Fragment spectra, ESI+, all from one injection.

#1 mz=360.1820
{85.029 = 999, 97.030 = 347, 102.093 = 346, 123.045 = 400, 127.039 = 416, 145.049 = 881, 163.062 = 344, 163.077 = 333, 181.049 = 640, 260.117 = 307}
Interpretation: Small ions: 127.039 C6H7O3+, 85.029 C4H5O2+. tR 50 s.

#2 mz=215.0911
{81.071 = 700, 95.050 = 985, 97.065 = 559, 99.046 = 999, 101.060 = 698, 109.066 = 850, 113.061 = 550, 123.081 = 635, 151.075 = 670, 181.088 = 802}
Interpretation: Mass differences fit CH2O2 + H2O to 151.075. Small ions: 151.075 C9H11O2+, 101.060 C5H9O2+, 97.065 C6H9O+, 95.050 C6H7O+. tR 75 s.

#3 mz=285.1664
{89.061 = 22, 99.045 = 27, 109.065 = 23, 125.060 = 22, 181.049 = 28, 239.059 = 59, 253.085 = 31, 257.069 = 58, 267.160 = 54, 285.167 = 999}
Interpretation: Not annotated. tR 98 s.

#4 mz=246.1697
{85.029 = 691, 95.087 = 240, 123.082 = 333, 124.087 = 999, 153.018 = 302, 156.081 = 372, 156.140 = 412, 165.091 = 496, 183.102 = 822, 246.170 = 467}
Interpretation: The ion is C12H24NO4+. This scan alone may not settle the call. tR 98 s.

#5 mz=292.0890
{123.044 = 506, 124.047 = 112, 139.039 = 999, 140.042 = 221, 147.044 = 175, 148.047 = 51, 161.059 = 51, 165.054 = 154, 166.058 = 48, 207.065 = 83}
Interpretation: Tentatively epicatechin, Oc1cc(O)c2c(c1)OC(c1ccc(O)c(O)c1)C(O)C2 (C15H14O6, [M+H]+). Class: Flavonoids. What was isolated is the M+1 isotope of that ion. (p = 0.68). tR 105 s.

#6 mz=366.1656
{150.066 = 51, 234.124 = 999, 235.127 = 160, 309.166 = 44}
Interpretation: Candidate ion formulas, none certain: C17H24N3O6+ (50% of fragment height). Mass differences fit C5H8O4 to 234.124. tR 137 s.

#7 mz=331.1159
{99.044 = 192 <C5H7O2+>, 109.065 = 206 <C7H9O+>, 125.096 = 207, 137.060 = 547 <C8H9O2+ loss of C10H10O4>, 149.060 = 284 <C9H9O2+ loss of C9H10O4>, 151.039 = 564 <C8H7O3+ loss of C10H12O3>, 151.077 = 341, 167.070 = 345 <C9H11O3+ loss of C9H8O3>, 253.085 = 203 <C16H13O3+ loss of C2H6O3>, 331.117 = 999 <precursor>}
Interpretation: Ion formula probably C18H19O6+. (p = 0.56). tR 191 s.

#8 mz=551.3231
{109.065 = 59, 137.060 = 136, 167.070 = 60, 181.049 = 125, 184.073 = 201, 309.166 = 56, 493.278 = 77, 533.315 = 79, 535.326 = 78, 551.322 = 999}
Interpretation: Small ions: 109.065 C7H9O+. tR 204 s.

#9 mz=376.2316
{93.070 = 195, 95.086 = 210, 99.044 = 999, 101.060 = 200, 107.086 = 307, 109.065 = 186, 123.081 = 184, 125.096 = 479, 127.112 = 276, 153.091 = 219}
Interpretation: Candidate ion formulas, none certain: C16H35NNaO7+ (100% of fragment height); C18H34NO7+ (100% of fragment height). The first would be C16H35NO7 as [M+Na]+. Under C16H35NNaO7+: fragment formulas: 127.112 C8H15O+, 109.065 C7H9O+, 107.086 C8H11+, 101.060 C5H9O2+, 99.044 C5H7O2+, 95.086 C7H11+, 93.070 C7H9+. tR 224 s.

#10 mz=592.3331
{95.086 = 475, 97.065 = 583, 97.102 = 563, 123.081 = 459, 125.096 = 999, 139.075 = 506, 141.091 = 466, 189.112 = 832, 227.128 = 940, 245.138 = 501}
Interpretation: Candidate ion formulas, none certain: C28H50NO12+ (91% of fragment height). Small ions: 141.091 C8H13O2+, 97.102 C7H13+, 97.065 C6H9O+, 95.086 C7H11+. tR 253 s.

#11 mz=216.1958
{81.070 = 521 <C6H9+ loss of C6H17NO2>, 85.102 = 446 <C6H13+ loss of C6H13NO2>, 95.086 = 626 <C7H11+ loss of C5H15NO2>, 97.102 = 254 <C7H13+ loss of C5H13NO2>, 125.096 = 252, 155.145 = 410, 159.117 = 242, 198.188 = 376, 199.169 = 999 <C12H23O2+ loss of NH3>, 216.196 = 739 <precursor>}
Interpretation: The ion is C12H26NO2+. This scan alone may not settle the call. (p = 0.98). tR 254 s.

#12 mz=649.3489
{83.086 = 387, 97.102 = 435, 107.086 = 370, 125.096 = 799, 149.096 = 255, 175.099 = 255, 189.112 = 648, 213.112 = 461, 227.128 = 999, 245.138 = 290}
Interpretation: Candidate ion formulas, none certain: C37H49N2O8+ (96% of fragment height). Small ions: 107.086 C8H11+, 97.102 C7H13+, 83.086 C6H11+. tR 259 s.

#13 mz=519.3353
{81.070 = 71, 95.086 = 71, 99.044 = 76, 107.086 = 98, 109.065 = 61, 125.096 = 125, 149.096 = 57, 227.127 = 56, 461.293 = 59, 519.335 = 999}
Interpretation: Small ions: 109.065 C7H9O+, 107.086 C8H11+, 99.044 C5H7O2+, 95.086 C7H11+, 81.070 C6H9+. tR 264 s.

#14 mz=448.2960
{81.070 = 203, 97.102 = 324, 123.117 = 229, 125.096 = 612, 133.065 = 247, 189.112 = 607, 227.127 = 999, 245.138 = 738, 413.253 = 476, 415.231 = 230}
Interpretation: Small ions: 123.117 C9H15+, 97.102 C7H13+, 81.070 C6H9+. tR 268 s.

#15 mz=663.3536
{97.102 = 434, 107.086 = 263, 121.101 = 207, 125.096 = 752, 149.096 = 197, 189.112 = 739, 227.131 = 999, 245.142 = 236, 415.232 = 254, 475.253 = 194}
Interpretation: Small ions: 107.086 C8H11+, 97.102 C7H13+. tR 269 s.

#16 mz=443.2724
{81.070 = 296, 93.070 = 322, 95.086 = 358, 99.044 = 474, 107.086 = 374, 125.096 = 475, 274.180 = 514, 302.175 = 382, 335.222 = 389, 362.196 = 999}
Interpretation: Small ions: 107.086 C8H11+, 99.044 C5H7O2+, 95.086 C7H11+, 93.070 C7H9+, 81.070 C6H9+. tR 275 s.

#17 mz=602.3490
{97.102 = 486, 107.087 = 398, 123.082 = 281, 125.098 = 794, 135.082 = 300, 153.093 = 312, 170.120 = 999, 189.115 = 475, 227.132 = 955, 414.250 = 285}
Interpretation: Small ions: 97.102 C7H13+. tR 275 s.

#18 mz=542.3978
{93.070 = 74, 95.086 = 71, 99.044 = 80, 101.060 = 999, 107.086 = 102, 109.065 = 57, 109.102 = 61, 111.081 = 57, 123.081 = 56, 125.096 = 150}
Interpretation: Candidate ion formulas, none certain: C37H52NO2+ (96% of fragment height). Under C37H52NO2+: fragment formulas: 111.081 C7H11O+, 109.102 C8H13+, 109.065 C7H9O+, 107.086 C8H11+, 101.060 C5H9O2+, 99.044 C5H7O2+, 95.086 C7H11+, 93.070 C7H9+. tR 282 s.

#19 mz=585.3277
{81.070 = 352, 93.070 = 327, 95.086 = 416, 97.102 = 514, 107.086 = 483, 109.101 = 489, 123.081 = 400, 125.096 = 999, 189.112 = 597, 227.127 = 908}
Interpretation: Candidate ion formulas, none certain: C30H49O11+ (91% of fragment height). Small ions: 109.101 C8H13+, 107.086 C8H11+, 97.102 C7H13+, 95.086 C7H11+, 93.070 C7H9+, 81.070 C6H9+. tR 284 s.

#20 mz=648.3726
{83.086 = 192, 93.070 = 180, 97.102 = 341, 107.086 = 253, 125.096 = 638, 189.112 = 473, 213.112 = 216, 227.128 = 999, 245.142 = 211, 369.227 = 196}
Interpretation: Candidate ion formulas, none certain: C35H54NO10+ (96% of fragment height). Small ions: 107.086 C8H11+, 97.102 C7H13+, 93.070 C7H9+, 83.086 C6H11+. tR 291 s.

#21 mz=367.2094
{81.070 = 326 <C6H9+>, 93.070 = 247 <C7H9+>, 95.086 = 385 <C7H11+>, 99.045 = 259 <C5H7O2+>, 107.086 = 309 <C8H11+>, 109.101 = 266 <C8H13+>, 123.081 = 228, 125.096 = 350, 180.990 = 581, 367.208 = 999 <precursor>}
Interpretation: C18H32NaO6+; most likely C18H32O6 as [M+Na]+. No structure assigned. Another ion of the same compound would help confirm this. (p = 0.86). tR 292 s.

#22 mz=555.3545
{81.070 = 351 <C6H9+>, 93.070 = 338 <C7H9+>, 95.086 = 408 <C7H11+>, 97.102 = 562 <C7H13+>, 107.086 = 474 <C8H11+>, 109.101 = 361 <C8H13+>, 123.081 = 282, 125.096 = 999, 189.112 = 589 <C9H17O4+>, 227.127 = 672 <C12H19O4+>}
Interpretation: Ion formula probably C30H51O9+. This scan alone may not settle the call. (p = 0.60). tR 292 s.

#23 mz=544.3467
{81.070 = 574 <C6H9+>, 93.070 = 587 <C7H9+>, 95.086 = 693 <C7H11+>, 97.102 = 486 <C7H13+>, 99.044 = 606 <C5H7O2+>, 107.086 = 716 <C8H11+>, 109.101 = 560 <C8H13+>, 125.096 = 999, 133.101 = 460, 227.127 = 556 <C12H19O4+>}
Interpretation: Ion formula probably C28H50NO9+. Another ion of the same compound would help confirm this. (p = 0.84). tR 300 s.

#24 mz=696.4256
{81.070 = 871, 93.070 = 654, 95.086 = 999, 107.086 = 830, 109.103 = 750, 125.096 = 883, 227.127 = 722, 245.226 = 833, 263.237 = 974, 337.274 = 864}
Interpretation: Candidate ion formulas, none certain: C44H58NO6+ (82% of fragment height). Small ions: 107.086 C8H11+, 95.086 C7H11+, 93.070 C7H9+, 81.070 C6H9+. tR 301 s.

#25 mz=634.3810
{81.070 = 264 <C6H9+>, 95.086 = 368 <C7H11+>, 97.102 = 347 <C7H13+>, 105.034 = 294 <C7H5O+>, 107.086 = 432 <C8H11+>, 125.096 = 617, 149.060 = 329 <C9H9O2+>, 189.112 = 455 <C9H17O4+>, 227.127 = 732 <C12H19O4+>, 321.251 = 999}
Interpretation: Ion formula probably C31H56NO12+. (p = 0.57). tR 302 s.

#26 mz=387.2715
{81.070 = 32 <C6H9+>, 93.070 = 107 <C7H9+>, 97.102 = 51 <C7H13+>, 107.086 = 30 <C8H11+>, 125.096 = 59, 189.112 = 47 <C9H17O4+ loss of C10H23NaO2>, 201.148 = 47 <C11H21O3+ loss of C8H19NaO3>, 227.127 = 38, 371.243 = 47, 387.271 = 999 <precursor>}
Interpretation: Ion formula probably C19H40NaO6+. Another ion of the same compound would help confirm this. (p = 0.64). tR 304 s.

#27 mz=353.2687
{81.070 = 975 <C6H9+>, 93.070 = 598 <C7H9+>, 95.086 = 999 <C7H11+>, 107.086 = 595 <C8H11+>, 109.101 = 582 <C8H13+>, 121.101 = 597, 135.117 = 431 <C10H15+>, 149.132 = 403 <C11H17+>, 243.210 = 320 <C18H27+ loss of C3H10O4>, 261.221 = 886 <C18H29O+ loss of C3H8O3>}
Interpretation: Tentatively the lipid MG 18:3 (C21H36O4, [M+H]+). (p = 0.55). tR 306 s.

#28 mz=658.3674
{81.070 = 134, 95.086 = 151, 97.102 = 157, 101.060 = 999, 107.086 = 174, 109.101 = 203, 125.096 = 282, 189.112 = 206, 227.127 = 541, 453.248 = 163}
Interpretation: Small ions: 109.101 C8H13+, 107.086 C8H11+, 101.060 C5H9O2+, 97.102 C7H13+, 95.086 C7H11+, 81.070 C6H9+. tR 306 s.

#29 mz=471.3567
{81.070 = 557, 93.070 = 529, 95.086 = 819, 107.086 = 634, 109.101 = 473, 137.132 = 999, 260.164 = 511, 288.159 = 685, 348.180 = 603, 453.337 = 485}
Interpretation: Candidate ion formulas, none certain: C29H47N2O3+ (76% of fragment height). Small ions: 137.132 C10H17+, 109.101 C8H13+, 107.086 C8H11+, 95.086 C7H11+, 93.070 C7H9+, 81.070 C6H9+. tR 308 s.

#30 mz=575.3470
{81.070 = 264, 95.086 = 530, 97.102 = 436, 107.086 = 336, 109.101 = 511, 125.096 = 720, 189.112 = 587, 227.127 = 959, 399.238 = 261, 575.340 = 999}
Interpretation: Small ions: 109.101 C8H13+, 107.086 C8H11+, 97.102 C7H13+, 95.086 C7H11+, 81.070 C6H9+. tR 310 s.

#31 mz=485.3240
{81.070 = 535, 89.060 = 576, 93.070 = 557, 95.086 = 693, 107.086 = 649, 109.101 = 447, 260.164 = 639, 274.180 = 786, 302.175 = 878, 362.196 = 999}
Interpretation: Small ions: 109.101 C8H13+, 107.086 C8H11+, 95.086 C7H11+, 93.070 C7H9+, 89.060 C4H9O2+, 81.070 C6H9+. Commonly read as 89.060 (polyethylene glycol unit), though other structures fit. tR 312 s.

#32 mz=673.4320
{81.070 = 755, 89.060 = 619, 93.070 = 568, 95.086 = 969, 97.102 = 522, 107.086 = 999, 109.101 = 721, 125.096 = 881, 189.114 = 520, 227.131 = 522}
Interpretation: Small ions: 109.101 C8H13+, 107.086 C8H11+, 97.102 C7H13+, 95.086 C7H11+, 93.070 C7H9+, 89.060 C4H9O2+, 81.070 C6H9+. Commonly read as 89.060 (polyethylene glycol unit), though other structures fit. tR 312 s.

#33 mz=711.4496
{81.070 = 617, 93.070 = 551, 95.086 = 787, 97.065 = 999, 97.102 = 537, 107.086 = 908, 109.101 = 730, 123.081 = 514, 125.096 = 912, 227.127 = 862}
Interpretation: Small ions: 109.101 C8H13+, 107.086 C8H11+, 97.102 C7H13+, 97.065 C6H9O+, 95.086 C7H11+, 93.070 C7H9+, 81.070 C6H9+. tR 312 s.

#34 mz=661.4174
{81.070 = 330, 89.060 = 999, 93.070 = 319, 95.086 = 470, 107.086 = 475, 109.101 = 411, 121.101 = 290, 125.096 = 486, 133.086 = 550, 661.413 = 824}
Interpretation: Candidate ion formulas, none certain: C34H61O12+ (87% of fragment height). Small ions: 109.101 C8H13+, 107.086 C8H11+, 95.086 C7H11+, 93.070 C7H9+, 89.060 C4H9O2+, 81.070 C6H9+. Commonly read as 89.060 (polyethylene glycol unit), though other structures fit. tR 313 s.

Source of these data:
Organism listed for the study: Bike
Mass spectrometer: Q Exactive
Preparation in this study: Surfaces swabbed with prewashed 50% ethanol swabs; data-dependent MS/MS on a Q Exactive.
Study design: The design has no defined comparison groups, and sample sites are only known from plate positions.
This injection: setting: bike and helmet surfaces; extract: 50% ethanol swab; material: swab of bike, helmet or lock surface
Dataset: Wide MS Course Human Habitat Group 1
